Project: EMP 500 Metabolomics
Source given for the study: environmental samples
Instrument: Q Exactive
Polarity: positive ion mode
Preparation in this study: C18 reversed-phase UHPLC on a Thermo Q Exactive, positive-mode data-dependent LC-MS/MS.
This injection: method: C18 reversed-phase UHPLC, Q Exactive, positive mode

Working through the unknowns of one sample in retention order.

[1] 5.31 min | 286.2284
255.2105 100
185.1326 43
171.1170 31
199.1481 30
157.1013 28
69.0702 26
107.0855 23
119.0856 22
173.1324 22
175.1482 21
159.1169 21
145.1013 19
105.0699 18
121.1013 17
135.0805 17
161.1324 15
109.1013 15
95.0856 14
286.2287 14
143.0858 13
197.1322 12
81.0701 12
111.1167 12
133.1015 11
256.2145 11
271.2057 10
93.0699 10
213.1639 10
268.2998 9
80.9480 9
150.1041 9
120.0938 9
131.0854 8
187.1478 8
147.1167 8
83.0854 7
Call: Low-mass fragments fit 173.1324 C13H17+, 171.1170 C13H15+, 161.1324 C12H17+, 159.1169 C12H15+, 157.1013 C12H13+, 147.1167 C11H15+, 145.1013 C11H13+, 143.0858 C11H11+, 133.1015 C10H13+, 131.0854 C10H11+, 121.1013 C9H13+, 119.0856 C9H11+, 111.1167 C8H15+, 109.1013 C8H13+, 107.0855 C8H11+, 105.0699 C8H9+, 95.0856 C7H11+, 93.0699 C7H9+, 83.0854 C6H11+, 81.0701 C6H9+, 69.0702 C5H9+.

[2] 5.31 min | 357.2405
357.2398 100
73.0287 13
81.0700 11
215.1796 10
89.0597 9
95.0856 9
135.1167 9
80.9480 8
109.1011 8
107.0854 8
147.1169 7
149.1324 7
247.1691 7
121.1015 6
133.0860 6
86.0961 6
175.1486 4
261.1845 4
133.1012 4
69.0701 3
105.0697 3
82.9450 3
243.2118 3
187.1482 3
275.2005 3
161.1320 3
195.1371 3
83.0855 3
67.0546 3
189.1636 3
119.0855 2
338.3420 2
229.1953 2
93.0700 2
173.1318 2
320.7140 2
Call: Low-mass fragments fit 173.1318 C13H17+, 161.1320 C12H17+, 149.1324 C11H17+, 147.1169 C11H15+, 135.1167 C10H15+, 133.1012 C10H13+, 133.0860 C6H13O3+, 121.1015 C9H13+, 119.0855 C9H11+, 109.1011 C8H13+, 107.0854 C8H11+, 105.0697 C8H9+, 95.0856 C7H11+, 93.0700 C7H9+, 89.0597 C4H9O2+, 86.0961 C5H12N+, 83.0855 C6H11+, 81.0700 C6H9+, 73.0287 C3H5O2+, 69.0701 C5H9+, 67.0546 C5H7+. Commonly read as 133.0860 (polyethylene glycol unit), 89.0597 (polyethylene glycol unit), 86.0961 (leucine or isoleucine immonium), though other structures fit.

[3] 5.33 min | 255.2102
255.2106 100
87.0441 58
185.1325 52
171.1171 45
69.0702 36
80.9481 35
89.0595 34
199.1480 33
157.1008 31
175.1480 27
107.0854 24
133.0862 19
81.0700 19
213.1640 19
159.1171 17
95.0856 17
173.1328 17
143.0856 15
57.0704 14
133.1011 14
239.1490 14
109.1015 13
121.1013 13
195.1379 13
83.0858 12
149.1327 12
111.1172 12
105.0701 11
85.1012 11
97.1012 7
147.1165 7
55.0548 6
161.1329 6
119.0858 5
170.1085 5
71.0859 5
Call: Ion formula C19H27+; adduct and structure open.
Annotated peaks: 55.0548 C4H7+; 57.0704 C4H9+; 69.0702 C5H9+; 71.0859 C5H11+; 81.0700 C6H9+; 83.0858 C6H11+; 85.1012 C6H13+; 95.0856 C7H11+; 97.1012 C7H13+; 105.0701 C8H9+; 107.0854 C8H11+; 109.1015 C8H13+; 111.1172 C8H15+; 119.0858 C9H11+; 121.1013 C9H13+; 133.1011 C10H13+; 143.0856 C11H11+; 147.1165 C11H15+; 149.1327 C11H17+; 157.1008 C12H13+ (C7H14 lost); 159.1171 C12H15+ (C7H12 lost); 161.1329 C12H17+ (C7H10 lost); 171.1171 C13H15+ (C6H12 lost); 173.1328 C13H17+ (C6H10 lost); 175.1480 C13H19+ (C6H8 lost); 185.1325 C14H17+ (C5H10 lost); 199.1480 C15H19+ (C4H8 lost); 213.1640 C16H21+ (C3H6 lost); 255.2106 precursor

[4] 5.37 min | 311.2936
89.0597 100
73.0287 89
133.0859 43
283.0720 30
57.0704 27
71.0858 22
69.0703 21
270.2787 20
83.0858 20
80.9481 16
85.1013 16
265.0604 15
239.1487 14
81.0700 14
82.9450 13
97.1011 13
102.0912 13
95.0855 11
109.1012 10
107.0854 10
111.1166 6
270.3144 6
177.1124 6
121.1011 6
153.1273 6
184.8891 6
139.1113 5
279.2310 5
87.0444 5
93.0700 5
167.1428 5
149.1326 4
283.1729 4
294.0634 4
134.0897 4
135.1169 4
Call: C20H39O2+; most likely C20H38O2 as [M+H]+. No structure assigned. A better scan would help confirm this.
Structure candidates for C20H38O2 [M+H]+, most likely first: oleyl acetate, CCCCCCCCC=CCCCCCCCCOC(C)=O 0.15; 2-[(9Z,12Z)-octadeca-9,12-dienoxy]ethanol, CCCCCC=CCC=CCCCCCCCCOCCO 0.08; 13E-Octadecenyl acetate, CCCCC=CCCCCCCCCCCCCOC(C)=O 0.04; none of these 0.73
Annotated peaks: 57.0704 C4H9+; 69.0703 C5H9+; 71.0858 C5H11+; 73.0287 C3H5O2+; 81.0700 C6H9+; 83.0858 C6H11+; 85.1013 C6H13+; 87.0444 C4H7O2+; 93.0700 C7H9+; 95.0855 C7H11+; 97.1011 C7H13+; 107.0854 C8H11+; 109.1012 C8H13+; 111.1166 C8H15+; 121.1011 C9H13+; 139.1113 C9H15O+; 149.1326 C11H17+; 153.1273 C10H17O+; 167.1428 C11H19O+

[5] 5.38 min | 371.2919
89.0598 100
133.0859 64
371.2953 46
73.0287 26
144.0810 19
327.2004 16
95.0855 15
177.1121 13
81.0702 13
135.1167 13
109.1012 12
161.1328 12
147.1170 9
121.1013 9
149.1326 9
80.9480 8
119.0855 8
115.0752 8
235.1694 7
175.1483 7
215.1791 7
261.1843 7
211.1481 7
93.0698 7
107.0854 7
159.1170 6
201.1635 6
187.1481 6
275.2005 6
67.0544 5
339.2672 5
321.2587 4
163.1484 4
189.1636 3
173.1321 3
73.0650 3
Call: [M+H-2H2O]+ of C25H42O4; a weak lead is Methyl Deoxycholate, COC(=O)CCC(C)C1CCC2C3CCC4CC(O)CCC4(C)C3CC(O)C12C or something close to it. Likely class: Steroids and steroid derivatives.
Structure candidates for C25H42O4 [M+H-2H2O]+, most likely first: Methyl Deoxycholate, COC(=O)CCC(C)C1CCC2C3CCC4CC(O)CCC4(C)C3CC(O)C12C 0.23; COC(=O)CCC(C)C1CCC2C3C(O)CC4CC(O)CCC4(C)C3CCC12C 0.04; none of these 0.73
Annotated peaks: 67.0544 C5H7+; 73.0287 C3H5O2+; 81.0702 C6H9+; 93.0698 C7H9+; 95.0855 C7H11+; 107.0854 C8H11+; 109.1012 C8H13+; 115.0752 C6H11O2+; 119.0855 C9H11+; 121.1013 C9H13+; 135.1167 C10H15+; 147.1170 C11H15+; 149.1326 C11H17+; 159.1170 C12H15+; 161.1328 C12H17+; 175.1483 C13H19+; 187.1481 C14H19+; 201.1635 C15H21+; 211.1481 C16H19+; 215.1791 C16H23+; 235.1694 C15H23O2+; 261.1843 C17H25O2+; 275.2005 C18H27O2+ (C7H12 lost); 339.2672 C24H35O+ (CH4O lost); 371.2953 precursor

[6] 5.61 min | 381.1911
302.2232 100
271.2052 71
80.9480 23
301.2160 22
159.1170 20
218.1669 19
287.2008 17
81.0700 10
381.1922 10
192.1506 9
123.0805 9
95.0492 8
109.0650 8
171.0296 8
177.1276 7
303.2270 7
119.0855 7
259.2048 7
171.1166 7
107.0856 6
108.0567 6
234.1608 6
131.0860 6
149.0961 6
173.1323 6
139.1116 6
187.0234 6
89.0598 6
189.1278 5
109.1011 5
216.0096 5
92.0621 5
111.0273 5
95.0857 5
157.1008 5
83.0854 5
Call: Low-mass fragments fit 173.1323 C13H17+, 171.1166 C13H15+, 159.1170 C12H15+, 149.0961 C10H13O+, 131.0860 C10H11+, 123.0805 C8H11O+, 119.0855 C9H11+, 109.1011 C8H13+, 109.0650 C7H9O+, 107.0856 C8H11+, 95.0492 C6H7O+, 89.0598 C4H9O2+, 81.0700 C6H9+.

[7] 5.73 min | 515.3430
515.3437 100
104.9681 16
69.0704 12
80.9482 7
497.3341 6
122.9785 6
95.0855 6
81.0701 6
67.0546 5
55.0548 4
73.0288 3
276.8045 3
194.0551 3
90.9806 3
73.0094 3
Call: Mass differences fit H2O to 497.3341. Low-mass fragments fit 95.0855 C7H11+, 81.0701 C6H9+, 73.0288 C3H5O2+, 69.0704 C5H9+, 67.0546 C5H7+, 55.0548 C4H7+.

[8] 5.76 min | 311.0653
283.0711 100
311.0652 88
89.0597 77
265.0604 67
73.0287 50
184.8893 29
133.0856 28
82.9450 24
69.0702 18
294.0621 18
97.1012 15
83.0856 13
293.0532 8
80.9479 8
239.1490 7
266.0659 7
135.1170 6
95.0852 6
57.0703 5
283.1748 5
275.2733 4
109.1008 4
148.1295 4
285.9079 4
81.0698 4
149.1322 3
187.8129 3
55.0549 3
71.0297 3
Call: Mass differences fit CO to 283.0711, CH2O2 to 265.0604. Low-mass fragments fit 97.1012 C7H13+, 95.0852 C7H11+, 89.0597 C4H9O2+, 83.0856 C6H11+, 73.0287 C3H5O2+, 69.0702 C5H9+, 57.0703 C4H9+. Commonly read as 89.0597 (polyethylene glycol unit), though other structures fit. Formula candidates: C12H17NaO6P+ (71% of fragment height).

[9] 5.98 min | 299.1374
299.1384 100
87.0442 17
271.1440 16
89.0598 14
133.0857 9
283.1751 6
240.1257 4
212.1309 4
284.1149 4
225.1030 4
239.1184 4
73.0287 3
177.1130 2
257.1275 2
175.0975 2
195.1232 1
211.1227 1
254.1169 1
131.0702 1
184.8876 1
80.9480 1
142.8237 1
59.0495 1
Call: Tentative composition C17H19N2O3+.
Annotated peaks: 73.0287 C3H5O2+; 87.0442 C4H7O2+; 131.0702 C6H11O3+; 211.1227 C14H15N2+ (C3H4O3 lost); 212.1309 C14H16N2+•; 225.1030 C14H13N2O+ (C3H6O2 lost); 239.1184 C15H15N2O+ (C2H4O2 lost); 240.1257 C15H16N2O+•; 254.1169 C16H16NO2+ (CH3NO lost); 257.1275 C15H17N2O2+ (C2H2O lost); 271.1440 C16H19N2O2+ (CO lost); 284.1149 C16H16N2O3+•; 299.1384 precursor

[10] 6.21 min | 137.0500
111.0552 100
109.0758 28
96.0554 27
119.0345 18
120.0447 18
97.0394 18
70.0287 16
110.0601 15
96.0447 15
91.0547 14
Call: Unassigned.

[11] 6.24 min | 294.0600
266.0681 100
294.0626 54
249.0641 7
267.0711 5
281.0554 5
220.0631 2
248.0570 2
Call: Formula candidates: C14H16NO2S2+ (57% of fragment height).

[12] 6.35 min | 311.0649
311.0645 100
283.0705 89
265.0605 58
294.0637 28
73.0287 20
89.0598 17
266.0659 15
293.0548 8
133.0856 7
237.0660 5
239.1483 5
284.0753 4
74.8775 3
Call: C16H11N2O5+; most likely C16H10N2O5 as [M+H]+. No structure assigned. A better scan would help confirm this.
Annotated peaks: 237.0660 C14H9N2O2+ (C2H2O3 lost); 265.0605 C15H9N2O3+ (CH2O2 lost); 283.0705 C15H11N2O4+ (CO lost); 293.0548 C16H9N2O4+ (H2O lost); 294.0637 C16H10N2O4+•; 311.0645 precursor

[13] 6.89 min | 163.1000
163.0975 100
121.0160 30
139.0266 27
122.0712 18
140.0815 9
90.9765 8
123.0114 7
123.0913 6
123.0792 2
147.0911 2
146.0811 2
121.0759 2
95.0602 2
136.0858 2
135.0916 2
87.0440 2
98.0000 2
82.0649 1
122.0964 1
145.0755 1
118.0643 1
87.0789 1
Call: No confident match or formula.

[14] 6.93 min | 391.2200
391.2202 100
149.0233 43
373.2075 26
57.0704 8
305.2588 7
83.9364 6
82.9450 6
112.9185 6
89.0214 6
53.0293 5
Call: [M+Na]+ of C19H32N2O5; best candidate, uncertain: O=C(O)CCCCCCC1C(=O)NC(=O)N1CCC(O)C1CCCCC1.

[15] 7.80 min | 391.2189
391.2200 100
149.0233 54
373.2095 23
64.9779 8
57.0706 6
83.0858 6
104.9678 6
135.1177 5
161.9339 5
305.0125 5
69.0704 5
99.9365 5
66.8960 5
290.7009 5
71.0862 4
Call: Mass differences fit H2O to 373.2095. Low-mass fragments fit 83.0858 C6H11+, 71.0862 C5H11+, 69.0704 C5H9+, 57.0706 C4H9+.
